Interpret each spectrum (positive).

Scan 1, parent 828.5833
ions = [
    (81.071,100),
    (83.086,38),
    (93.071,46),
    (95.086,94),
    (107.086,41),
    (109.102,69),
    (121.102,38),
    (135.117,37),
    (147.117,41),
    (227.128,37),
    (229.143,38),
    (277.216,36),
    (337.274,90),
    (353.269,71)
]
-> Low-mass fragments fit 147.117 C11H15+, 135.117 C10H15+, 121.102 C9H13+, 109.102 C8H13+, 107.086 C8H11+, 95.086 C7H11+, 93.071 C7H9+, 83.086 C6H11+, 81.071 C6H9+. Observed at 10.6 min.

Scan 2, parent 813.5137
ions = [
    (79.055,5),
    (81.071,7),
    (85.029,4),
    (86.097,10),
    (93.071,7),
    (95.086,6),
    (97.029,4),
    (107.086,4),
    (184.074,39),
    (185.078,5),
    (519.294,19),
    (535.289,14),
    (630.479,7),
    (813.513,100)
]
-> Low-mass fragments fit 107.086 C8H11+, 97.029 C5H5O2+, 95.086 C7H11+, 93.071 C7H9+, 86.097 C5H12N+, 85.029 C4H5O2+, 81.071 C6H9+, 79.055 C6H7+. Observed at 10.5 min.

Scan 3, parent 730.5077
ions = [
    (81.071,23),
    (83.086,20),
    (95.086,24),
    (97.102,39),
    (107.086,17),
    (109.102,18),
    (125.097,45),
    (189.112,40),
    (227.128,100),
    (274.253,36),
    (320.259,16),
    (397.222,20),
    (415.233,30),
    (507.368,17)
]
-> Low-mass fragments fit 125.097 C8H13O+, 109.102 C8H13+, 107.086 C8H11+, 97.102 C7H13+, 95.086 C7H11+, 83.086 C6H11+, 81.071 C6H9+. Ranked ion formulas (unconfirmed): C39H72NO11+, score 0.16. Observed at 10.4 min.

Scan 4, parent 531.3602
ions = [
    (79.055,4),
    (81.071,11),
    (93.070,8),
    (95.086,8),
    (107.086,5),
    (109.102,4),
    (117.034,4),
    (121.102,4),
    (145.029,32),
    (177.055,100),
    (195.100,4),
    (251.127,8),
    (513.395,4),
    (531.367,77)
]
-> Low-mass fragments fit 95.086 C7H11+, 93.070 C7H9+, 81.071 C6H9+. Observed at 10.6 min.

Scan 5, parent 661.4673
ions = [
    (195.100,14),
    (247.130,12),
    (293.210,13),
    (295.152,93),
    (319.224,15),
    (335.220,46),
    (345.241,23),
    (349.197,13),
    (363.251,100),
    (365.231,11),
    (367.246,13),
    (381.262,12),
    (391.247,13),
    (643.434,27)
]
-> No confident match or formula. Observed at 10.5 min.

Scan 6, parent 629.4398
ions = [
    (81.071,2,"C6H9+"),
    (95.086,2,"C7H11+"),
    (221.115,2,"C11H18NaO3+"),
    (247.131,2,"C13H20NaO3+"),
    (277.179,3,"C15H26NaO3+"),
    (317.209,3,"C18H30NaO3+"),
    (319.224,2,"C18H32NaO3+"),
    (333.204,3,"C18H30NaO4+"),
    (335.220,8,"C18H32NaO4+"),
    (337.236,2,"C18H34NaO4+"),
    (349.199,11,"C18H30NaO5+"),
    (351.215,13,"C18H32NaO5+"),
    (611.421,4),
    (629.440,100,"C36H62NaO7+ (precursor)")
]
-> Ion formula probably C36H62NaO7+. This scan alone may not settle the call. Observed at 10.6 min.

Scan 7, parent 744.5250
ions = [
    (97.102,23,"C7H13+"),
    (125.096,28,"C8H13O+"),
    (163.112,29,"C11H15O+"),
    (181.123,24,"C11H17O2+"),
    (189.112,19,"C9H17O4+"),
    (191.107,25,"C12H15O2+"),
    (227.128,100,"C12H19O4+"),
    (283.154,21,"C15H23O5+"),
    (435.238,15),
    (453.249,43),
    (471.259,21,"C24H39O9+"),
    (483.368,37,"C28H51O6+"),
    (521.385,17,"C31H53O6+"),
    (539.395,17,"C31H55O7+")
]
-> Ion formula probably C40H74NO11+. Observed at 10.7 min.

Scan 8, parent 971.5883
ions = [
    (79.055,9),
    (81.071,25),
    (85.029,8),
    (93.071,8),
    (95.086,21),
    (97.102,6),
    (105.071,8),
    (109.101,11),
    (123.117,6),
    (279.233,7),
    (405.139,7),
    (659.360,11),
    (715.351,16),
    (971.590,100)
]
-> Low-mass fragments fit 123.117 C9H15+, 109.101 C8H13+, 105.071 C8H9+, 97.102 C7H13+, 95.086 C7H11+, 93.071 C7H9+, 85.029 C4H5O2+, 81.071 C6H9+, 79.055 C6H7+. Observed at 10.5 min.

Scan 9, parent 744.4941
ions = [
    (81.071,1),
    (95.086,1),
    (97.102,1),
    (109.102,1),
    (146.982,6,"C2H5NaO4P+"),
    (262.253,1),
    (288.269,100,"C20H34N+"),
    (306.279,43,"C20H36NO+"),
    (337.272,2),
    (483.249,13,"C23H41NaO7P+"),
    (676.356,1),
    (744.494,16,"C41H72NNaO7P+ (precursor)")
]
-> Ion formula probably C41H72NNaO7P+. This ion alone may not settle the call. Observed at 10.5 min.

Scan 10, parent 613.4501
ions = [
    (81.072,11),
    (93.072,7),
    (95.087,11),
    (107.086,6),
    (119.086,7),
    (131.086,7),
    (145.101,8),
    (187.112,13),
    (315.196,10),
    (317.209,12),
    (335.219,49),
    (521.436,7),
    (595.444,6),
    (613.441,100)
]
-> Low-mass fragments fit 145.101 C11H13+, 131.086 C10H11+, 119.086 C9H11+, 107.086 C8H11+. Observed at 10.6 min.

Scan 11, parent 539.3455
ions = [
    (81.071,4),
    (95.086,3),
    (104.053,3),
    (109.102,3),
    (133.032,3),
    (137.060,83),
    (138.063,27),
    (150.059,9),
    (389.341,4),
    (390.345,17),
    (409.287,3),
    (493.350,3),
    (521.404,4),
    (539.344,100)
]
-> Ranked ion formulas (unconfirmed): C27H47N4O7+, score 0.08. Observed at 10.3 min.

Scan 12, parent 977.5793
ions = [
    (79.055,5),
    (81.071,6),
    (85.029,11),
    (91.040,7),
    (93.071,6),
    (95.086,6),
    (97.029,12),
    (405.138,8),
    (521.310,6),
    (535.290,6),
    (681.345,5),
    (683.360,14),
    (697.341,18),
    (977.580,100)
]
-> Low-mass fragments fit 97.029 C5H5O2+, 95.086 C7H11+, 93.071 C7H9+, 91.040 C3H7O3+, 85.029 C4H5O2+, 81.071 C6H9+, 79.055 C6H7+. Observed at 10.4 min.

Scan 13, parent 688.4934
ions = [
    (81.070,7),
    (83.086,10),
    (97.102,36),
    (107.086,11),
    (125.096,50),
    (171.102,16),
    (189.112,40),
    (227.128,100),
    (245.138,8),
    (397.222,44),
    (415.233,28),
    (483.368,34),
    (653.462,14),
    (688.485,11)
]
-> Ranked ion formulas (unconfirmed): C37H71NO8P+, score 0.62. If right, neutral C37H70NO8P, [M+H]+. Assuming C37H71NO8P+: fragment formulas: 245.138 C12H21O5+, 227.128 C12H19O4+, 189.112 C9H17O4+, 171.102 C9H15O3+, 125.096 C8H13O+, 107.086 C8H11+, 97.102 C7H13+, 83.086 C6H11+, 81.070 C6H9+. Observed at 10.7 min.

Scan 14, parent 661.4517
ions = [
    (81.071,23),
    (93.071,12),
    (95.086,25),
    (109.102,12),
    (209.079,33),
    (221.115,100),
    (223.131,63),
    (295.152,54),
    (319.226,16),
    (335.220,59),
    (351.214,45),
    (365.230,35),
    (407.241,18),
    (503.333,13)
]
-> Low-mass fragments fit 109.102 C8H13+, 95.086 C7H11+, 93.071 C7H9+, 81.071 C6H9+. Observed at 10.6 min.

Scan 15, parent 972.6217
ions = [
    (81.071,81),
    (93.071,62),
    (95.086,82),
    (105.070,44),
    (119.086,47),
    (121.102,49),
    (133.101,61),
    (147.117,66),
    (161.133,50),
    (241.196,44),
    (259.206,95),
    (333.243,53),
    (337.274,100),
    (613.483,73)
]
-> Low-mass fragments fit 161.133 C12H17+, 147.117 C11H15+, 133.101 C10H13+, 121.102 C9H13+, 119.086 C9H11+, 105.070 C8H9+, 95.086 C7H11+, 93.071 C7H9+, 81.071 C6H9+. Observed at 10.4 min.

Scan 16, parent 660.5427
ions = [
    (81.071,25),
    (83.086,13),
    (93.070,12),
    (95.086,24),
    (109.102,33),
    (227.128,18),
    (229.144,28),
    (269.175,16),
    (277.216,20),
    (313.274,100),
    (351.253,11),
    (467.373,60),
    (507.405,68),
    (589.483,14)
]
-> Low-mass fragments fit 109.102 C8H13+, 95.086 C7H11+, 93.070 C7H9+, 83.086 C6H11+, 81.071 C6H9+. Observed at 10.7 min.

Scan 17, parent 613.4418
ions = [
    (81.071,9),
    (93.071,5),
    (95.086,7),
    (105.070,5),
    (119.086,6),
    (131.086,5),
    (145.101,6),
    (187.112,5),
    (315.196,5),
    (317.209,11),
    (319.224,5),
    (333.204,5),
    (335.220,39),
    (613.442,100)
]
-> Low-mass fragments fit 145.101 C11H13+, 131.086 C10H11+, 119.086 C9H11+, 105.070 C8H9+, 95.086 C7H11+, 93.071 C7H9+, 81.071 C6H9+. Ranked ion formulas (unconfirmed): C33H61N2O8+, score 0.13. Observed at 10.6 min.

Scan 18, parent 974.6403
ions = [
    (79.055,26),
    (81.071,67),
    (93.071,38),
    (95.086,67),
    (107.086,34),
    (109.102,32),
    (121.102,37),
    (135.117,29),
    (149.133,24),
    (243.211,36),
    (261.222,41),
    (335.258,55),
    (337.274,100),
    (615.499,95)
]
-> Low-mass fragments fit 149.133 C11H17+, 135.117 C10H15+, 121.102 C9H13+, 109.102 C8H13+, 107.086 C8H11+, 95.086 C7H11+, 93.071 C7H9+, 81.071 C6H9+, 79.055 C6H7+. Observed at 10.5 min.

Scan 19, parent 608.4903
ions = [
    (81.071,59,"C6H9+"),
    (93.071,40,"C7H9+"),
    (95.086,48,"C7H11+"),
    (105.070,25,"C8H9+"),
    (107.086,35,"C8H11+"),
    (109.102,28,"C8H13+"),
    (119.086,28,"C9H11+"),
    (121.102,35,"C9H13+"),
    (133.101,34,"C10H13+"),
    (135.117,26,"C10H15+"),
    (147.117,33,"C11H15+"),
    (195.138,27,"C12H19O2+"),
    (275.201,100,"C18H27O2+"),
    (277.216,42,"C18H29O2+")
]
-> Ion formula probably C36H66NO6+. Observed at 10.6 min.

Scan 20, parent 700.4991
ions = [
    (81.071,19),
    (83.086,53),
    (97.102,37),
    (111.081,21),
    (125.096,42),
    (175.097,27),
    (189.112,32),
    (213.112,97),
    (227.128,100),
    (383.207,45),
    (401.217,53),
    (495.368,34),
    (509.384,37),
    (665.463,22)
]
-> Precursor loses H2O + NH3 to 665.463. Ranked ion formulas (unconfirmed): C38H70NO10+, score 0.76. Assuming C38H70NO10+: fragment formulas: 665.463 C38H65O9+, 509.384 C30H53O6+, 495.368 C29H51O6+, 401.217 C20H33O8+, 383.207 C20H31O7+, 227.128 C12H19O4+, 213.112 C11H17O4+, 189.112 C9H17O4+, 175.097 C8H15O4+, 125.096 C8H13O+, 111.081 C7H11O+, 97.102 C7H13+, 83.086 C6H11+, 81.071 C6H9+. Observed at 10.7 min.

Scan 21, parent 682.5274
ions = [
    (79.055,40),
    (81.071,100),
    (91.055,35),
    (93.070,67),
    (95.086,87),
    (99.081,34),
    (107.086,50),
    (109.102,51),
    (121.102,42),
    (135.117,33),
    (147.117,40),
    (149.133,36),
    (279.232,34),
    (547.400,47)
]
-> Ranked ion formulas (unconfirmed): C39H72NO8+, score 0.64. If right, neutral C39H71NO8, [M+H]+. Assuming C39H72NO8+: fragments: 279.232 C18H31O2+, 149.133 C11H17+, 147.117 C11H15+, 135.117 C10H15+, 121.102 C9H13+, 109.102 C8H13+, 107.086 C8H11+, 99.081 C6H11O+, 95.086 C7H11+, 93.070 C7H9+, 91.055 C7H7+, 81.071 C6H9+, 79.055 C6H7+. Observed at 10.6 min.

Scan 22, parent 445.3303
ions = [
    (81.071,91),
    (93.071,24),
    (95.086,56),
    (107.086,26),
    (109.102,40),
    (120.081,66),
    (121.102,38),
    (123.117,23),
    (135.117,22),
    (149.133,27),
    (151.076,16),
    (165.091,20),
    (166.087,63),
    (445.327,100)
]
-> Low-mass fragments fit 149.133 C11H17+, 135.117 C10H15+, 123.117 C9H15+, 121.102 C9H13+, 120.081 C8H10N+, 109.102 C8H13+, 107.086 C8H11+, 95.086 C7H11+, 93.071 C7H9+, 81.071 C6H9+. Ranked ion formulas (unconfirmed): C22H46N4O3P+, score 0.15. Observed at 10.4 min.

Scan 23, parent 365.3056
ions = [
    (79.055,17,"C6H7+"),
    (81.071,26,"C6H9+"),
    (93.071,32,"C7H9+"),
    (95.050,17,"C6H7O+"),
    (95.086,17,"C7H11+"),
    (105.070,19,"C8H9+"),
    (107.086,25,"C8H11+"),
    (133.101,18,"C10H13+"),
    (135.117,19,"C10H15+"),
    (147.117,19,"C11H15+"),
    (151.112,30,"C10H15O+"),
    (161.133,22,"C12H17+"),
    (179.143,18,"C12H19O+"),
    (277.216,100,"C18H29O2+")
]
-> Ion formula probably C23H41O3+. Observed at 10.7 min.

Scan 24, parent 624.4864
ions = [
    (81.071,74,"C6H9+"),
    (93.070,43,"C7H9+"),
    (95.086,55,"C7H11+"),
    (97.065,53,"C6H9O+"),
    (107.086,39,"C8H11+"),
    (109.065,31,"C7H9O+"),
    (109.102,36,"C8H13+"),
    (119.086,31,"C9H11+"),
    (121.102,36,"C9H13+"),
    (151.112,34,"C10H15O+"),
    (273.185,37,"C18H25O2+"),
    (277.216,67,"C18H29O2+"),
    (291.196,100,"C18H27O3+"),
    (293.211,66,"C18H29O3+")
]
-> Ion formula probably C36H66NO7+. This ion alone may not settle the call. Observed at 10.4 min.

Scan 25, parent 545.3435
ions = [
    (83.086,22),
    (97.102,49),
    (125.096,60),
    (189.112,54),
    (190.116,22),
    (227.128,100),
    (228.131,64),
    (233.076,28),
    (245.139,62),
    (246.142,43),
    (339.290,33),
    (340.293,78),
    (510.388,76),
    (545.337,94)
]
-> Low-mass fragments fit 125.096 C8H13O+, 97.102 C7H13+, 83.086 C6H11+. Observed at 10.5 min.

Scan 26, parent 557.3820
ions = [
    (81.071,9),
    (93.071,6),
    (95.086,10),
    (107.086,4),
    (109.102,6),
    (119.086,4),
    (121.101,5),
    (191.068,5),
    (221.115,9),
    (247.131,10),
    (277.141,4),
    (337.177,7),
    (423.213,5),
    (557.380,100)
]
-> Low-mass fragments fit 121.101 C9H13+, 119.086 C9H11+, 109.102 C8H13+, 107.086 C8H11+, 95.086 C7H11+, 93.071 C7H9+, 81.071 C6H9+. Ranked ion formulas (unconfirmed): C32H54NaO6+, score 0.15. Observed at 10.6 min.

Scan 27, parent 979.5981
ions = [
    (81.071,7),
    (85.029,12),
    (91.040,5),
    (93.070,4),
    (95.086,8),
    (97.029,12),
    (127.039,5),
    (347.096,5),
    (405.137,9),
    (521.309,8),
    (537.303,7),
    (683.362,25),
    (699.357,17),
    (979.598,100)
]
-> Low-mass fragments fit 127.039 C6H7O3+, 97.029 C5H5O2+, 95.086 C7H11+, 93.070 C7H9+, 91.040 C3H7O3+, 85.029 C4H5O2+, 81.071 C6H9+. Observed at 10.5 min.

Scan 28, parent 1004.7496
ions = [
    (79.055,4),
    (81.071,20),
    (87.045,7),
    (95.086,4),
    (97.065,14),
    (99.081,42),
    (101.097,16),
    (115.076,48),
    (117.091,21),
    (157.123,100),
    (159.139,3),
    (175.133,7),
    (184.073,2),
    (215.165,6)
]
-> Low-mass fragments fit 117.091 C6H13O2+, 115.076 C6H11O2+, 101.097 C6H13O+, 99.081 C6H11O+, 97.065 C6H9O+, 87.045 C4H7O2+, 81.071 C6H9+. Observed at 10.5 min.

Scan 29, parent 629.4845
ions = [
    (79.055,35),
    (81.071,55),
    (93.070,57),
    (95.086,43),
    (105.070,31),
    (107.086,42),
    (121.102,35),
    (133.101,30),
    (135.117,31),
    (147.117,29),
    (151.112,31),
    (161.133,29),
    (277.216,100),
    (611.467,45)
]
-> Low-mass fragments fit 161.133 C12H17+, 147.117 C11H15+, 135.117 C10H15+, 133.101 C10H13+, 121.102 C9H13+, 107.086 C8H11+, 105.070 C8H9+, 95.086 C7H11+, 93.070 C7H9+, 81.071 C6H9+, 79.055 C6H7+. Observed at 10.7 min.

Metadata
Species: Mus musculus
Mass spectrometer: Q Exactive
Preparation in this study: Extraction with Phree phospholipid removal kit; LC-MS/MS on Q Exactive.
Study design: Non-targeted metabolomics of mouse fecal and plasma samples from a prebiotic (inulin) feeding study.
Extract: Phree phospholipid removal kit
Treatment: inulin prebiotic
Data set: Plasma and Fecal Samples
